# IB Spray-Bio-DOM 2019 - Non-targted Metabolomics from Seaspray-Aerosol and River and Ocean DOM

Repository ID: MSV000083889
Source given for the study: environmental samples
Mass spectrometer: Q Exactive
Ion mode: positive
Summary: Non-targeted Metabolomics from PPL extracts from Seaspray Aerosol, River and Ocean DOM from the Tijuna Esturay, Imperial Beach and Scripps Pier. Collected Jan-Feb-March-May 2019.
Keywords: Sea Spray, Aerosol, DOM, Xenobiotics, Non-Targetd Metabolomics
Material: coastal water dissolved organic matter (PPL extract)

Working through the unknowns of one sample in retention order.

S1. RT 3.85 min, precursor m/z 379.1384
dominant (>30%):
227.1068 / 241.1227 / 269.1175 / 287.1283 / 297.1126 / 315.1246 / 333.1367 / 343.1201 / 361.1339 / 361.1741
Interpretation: No confident formula. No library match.

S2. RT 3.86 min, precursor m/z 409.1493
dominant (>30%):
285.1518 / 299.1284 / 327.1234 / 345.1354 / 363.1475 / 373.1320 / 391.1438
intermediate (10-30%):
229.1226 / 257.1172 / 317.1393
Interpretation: No confident formula. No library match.

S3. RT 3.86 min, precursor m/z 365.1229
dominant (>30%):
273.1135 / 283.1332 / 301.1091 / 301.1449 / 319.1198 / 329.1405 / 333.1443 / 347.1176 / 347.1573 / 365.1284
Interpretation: Best ion formula, uncertain: C18H21O8+.

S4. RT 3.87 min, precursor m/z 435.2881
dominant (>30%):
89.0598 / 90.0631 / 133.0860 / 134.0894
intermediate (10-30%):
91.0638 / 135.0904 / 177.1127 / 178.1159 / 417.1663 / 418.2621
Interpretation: Precursor loses NH3 to 418.2621. By mass alone: 133.0860 C6H13O3+, 89.0598 C4H9O2+. No confident formula. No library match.

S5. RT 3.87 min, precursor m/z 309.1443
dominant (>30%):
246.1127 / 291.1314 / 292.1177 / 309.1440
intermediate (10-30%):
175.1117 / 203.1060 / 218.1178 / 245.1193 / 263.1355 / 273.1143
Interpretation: Ion formula C15H21N2O5+; adduct and structure open.
Peak formulas, by exact mass: m/z 175.1117 C12H15O+ | m/z 203.1060 C13H15O2+ | m/z 218.1178 C13H16NO2+ loss of C2H5NO3 | m/z 246.1127 C14H16NO3+ loss of CH5NO2 | m/z 292.1177 C15H18NO5+ loss of NH3 | m/z 309.1440 precursor

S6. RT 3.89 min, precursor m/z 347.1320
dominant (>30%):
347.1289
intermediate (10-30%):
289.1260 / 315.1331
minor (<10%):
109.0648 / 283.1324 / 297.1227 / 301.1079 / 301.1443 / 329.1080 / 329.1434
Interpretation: Reads as metal adduct ion.

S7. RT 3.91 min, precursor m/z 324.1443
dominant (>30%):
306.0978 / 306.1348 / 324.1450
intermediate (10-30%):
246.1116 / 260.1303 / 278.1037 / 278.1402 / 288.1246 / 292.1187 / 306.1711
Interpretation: Ion formula C16H22NO6+; adduct and structure open.

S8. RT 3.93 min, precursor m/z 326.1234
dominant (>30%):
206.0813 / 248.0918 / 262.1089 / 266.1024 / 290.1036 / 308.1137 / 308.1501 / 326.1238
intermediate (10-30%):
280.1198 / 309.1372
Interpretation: Tentatively O=C(O)CCCC(NC(Cc1ccc(O)cc1)C(=O)O)C(=O)O or a related isomer (C15H19NO7, [M+H]+).
Peak formulas, by exact mass: m/z 206.0813 C11H12NO3+ | m/z 248.0918 C13H14NO4+ loss of C2H6O3 | m/z 266.1024 C13H16NO5+ loss of C2H4O2 | m/z 308.1137 C15H18NO6+ loss of H2O | m/z 326.1238 precursor
Ranked candidates for C15H19NO7 [M+H]+: O=C(O)CCCC(NC(Cc1ccc(O)cc1)C(=O)O)C(=O)O (28%) | CC(=O)OC(C)C(NC(Cc1ccc(O)cc1)C(=O)O)C(=O)O (18%) | something else (54%)
